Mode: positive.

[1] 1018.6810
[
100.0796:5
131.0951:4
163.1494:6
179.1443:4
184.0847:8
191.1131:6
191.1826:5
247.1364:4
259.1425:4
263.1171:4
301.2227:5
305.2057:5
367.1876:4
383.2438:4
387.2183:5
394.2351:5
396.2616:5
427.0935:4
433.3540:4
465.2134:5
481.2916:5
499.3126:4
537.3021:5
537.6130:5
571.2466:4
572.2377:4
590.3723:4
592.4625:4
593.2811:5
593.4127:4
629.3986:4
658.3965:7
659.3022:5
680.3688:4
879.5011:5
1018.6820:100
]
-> Tentatively Surfactin C, CC(C)CCCCCCCCCC1CC(O)=NC(CCC(=O)O)C(O)=NC(CC(C)C)C(O)=NC(CC(C)C)C(O)=NC(C(C)C)C(O)=NC(CC(=O)O)C(O)=NC(CC(C)C)C(O)=NC(CC(C)C)C(=O)O1 or a related isomer (C53H93N7O13, [M+H-H2O]+). RT = 7.6 min.
Chance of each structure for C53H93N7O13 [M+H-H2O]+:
Surfactin C, CC(C)CCCCCCCCCC1CC(O)=NC(CCC(=O)O)C(O)=NC(CC(C)C)C(O)=NC(CC(C)C)C(O)=NC(C(C)C)C(O)=NC(CC(=O)O)C(O)=NC(CC(C)C)C(O)=NC(CC(C)C)C(=O)O1: 26%
other: 74%
Peaks:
m/z 1018.6820 C53H92N7O12+ precursor
m/z 629.3986 C27H57N4O12+
m/z 572.2377 C22H34N7O11+
m/z 571.2466 C30H37NO10+•
m/z 259.1425 C10H19N4O4+
m/z 247.1364 C18H17N+•
m/z 184.0847 C6H10N5O2+
m/z 179.1443 C12H19O+
m/z 163.1494 C12H19+

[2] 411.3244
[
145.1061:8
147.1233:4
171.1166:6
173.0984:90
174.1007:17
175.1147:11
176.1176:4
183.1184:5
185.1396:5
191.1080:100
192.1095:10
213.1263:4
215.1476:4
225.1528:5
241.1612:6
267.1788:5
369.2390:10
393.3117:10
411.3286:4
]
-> Composition C28H43O2+; not identified further. A better scan would help confirm this. Some main peaks are unassigned, so the spectrum may be mixed. RT = 7.8 min

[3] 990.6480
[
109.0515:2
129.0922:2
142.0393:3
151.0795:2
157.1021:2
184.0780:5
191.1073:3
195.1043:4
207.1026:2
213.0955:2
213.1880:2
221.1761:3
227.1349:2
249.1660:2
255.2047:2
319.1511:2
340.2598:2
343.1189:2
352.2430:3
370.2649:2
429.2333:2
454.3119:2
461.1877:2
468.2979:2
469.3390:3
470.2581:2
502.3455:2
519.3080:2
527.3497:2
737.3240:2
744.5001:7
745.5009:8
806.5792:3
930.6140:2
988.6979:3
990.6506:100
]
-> Low-mass fragments fit 157.1021 C12H13+, 129.0922 C7H13O2+. No confident formula. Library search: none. RT = 7.2 min

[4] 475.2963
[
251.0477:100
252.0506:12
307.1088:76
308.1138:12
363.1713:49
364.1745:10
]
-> Composition C28H44O4P+; not identified further. A better scan would help confirm this. RT = 7.0 min

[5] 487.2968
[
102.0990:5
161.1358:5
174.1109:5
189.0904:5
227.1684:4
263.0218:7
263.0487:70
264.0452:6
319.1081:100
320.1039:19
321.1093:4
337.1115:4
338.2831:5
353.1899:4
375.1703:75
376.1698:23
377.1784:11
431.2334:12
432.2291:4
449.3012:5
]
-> Tentative composition C29H44O4P+. A better scan would help confirm this. RT = 6.8 min

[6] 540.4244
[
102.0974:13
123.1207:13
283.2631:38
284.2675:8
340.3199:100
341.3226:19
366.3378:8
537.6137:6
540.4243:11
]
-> Tentative composition C31H58NO6+. A better scan would help confirm this. RT = 6.9 min

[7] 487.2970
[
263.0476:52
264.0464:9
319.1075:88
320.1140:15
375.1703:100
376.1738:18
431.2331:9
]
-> Tentative composition C29H44O4P+. A better scan would help confirm this. RT = 6.8 min

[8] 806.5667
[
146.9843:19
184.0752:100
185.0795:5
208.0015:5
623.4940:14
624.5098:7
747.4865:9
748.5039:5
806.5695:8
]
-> Ion C46H81NO8P+, likely [M+H]+ of C46H80NO8P; structure open. RT = 7.5 min.
Peaks:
m/z 806.5695 C46H81NO8P+ precursor
m/z 208.0015 C5H7NO6P+
m/z 184.0752 C5H15NO4P+
m/z 146.9843 C4H4O4P+

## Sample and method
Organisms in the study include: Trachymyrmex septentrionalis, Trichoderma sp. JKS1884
Mass spectrometer: maXis
Treatment: Trichoderma sp. JKS1884
Time: day 4
Material: fungus garden
Extract: dichloromethane:methanol 2:1
Data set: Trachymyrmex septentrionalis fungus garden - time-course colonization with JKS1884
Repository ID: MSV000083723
